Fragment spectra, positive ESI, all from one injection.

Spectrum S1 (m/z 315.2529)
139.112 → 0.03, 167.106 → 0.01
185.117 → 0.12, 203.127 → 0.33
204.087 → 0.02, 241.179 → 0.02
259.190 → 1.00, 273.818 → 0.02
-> Formula: undetermined. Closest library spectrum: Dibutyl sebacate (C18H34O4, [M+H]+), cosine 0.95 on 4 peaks; too weak to name it. Observed at 29.9 min.

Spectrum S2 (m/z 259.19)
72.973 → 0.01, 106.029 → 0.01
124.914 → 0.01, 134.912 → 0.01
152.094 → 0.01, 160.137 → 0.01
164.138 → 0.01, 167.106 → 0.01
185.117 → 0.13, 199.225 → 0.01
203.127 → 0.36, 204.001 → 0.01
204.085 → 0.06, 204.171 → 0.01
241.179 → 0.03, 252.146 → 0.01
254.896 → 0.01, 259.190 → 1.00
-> Formula: undetermined. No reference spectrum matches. Observed at 29.9 min.

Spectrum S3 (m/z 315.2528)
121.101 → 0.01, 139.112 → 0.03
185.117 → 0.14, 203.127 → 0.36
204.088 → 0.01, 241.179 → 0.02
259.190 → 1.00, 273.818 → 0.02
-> Formula: undetermined. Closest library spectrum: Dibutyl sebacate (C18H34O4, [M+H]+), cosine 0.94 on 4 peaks; too weak to name it. Observed at 30.1 min.

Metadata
Source given for the study: Bacteria
Mass spectrometer: LTQ Orbitrap
Preparation in this study: Strains fermented 1 week in ISP-2 with sea salt and HP-20 resin at 25 C; cells and resin extracted twice with ethyl acetate; LTQ Orbitrap, positive mode, processed in MZmine.
Strain: isolate KP123
Method: LTQ Orbitrap positive mode
Medium: ISP-2 broth with sea salt
Material: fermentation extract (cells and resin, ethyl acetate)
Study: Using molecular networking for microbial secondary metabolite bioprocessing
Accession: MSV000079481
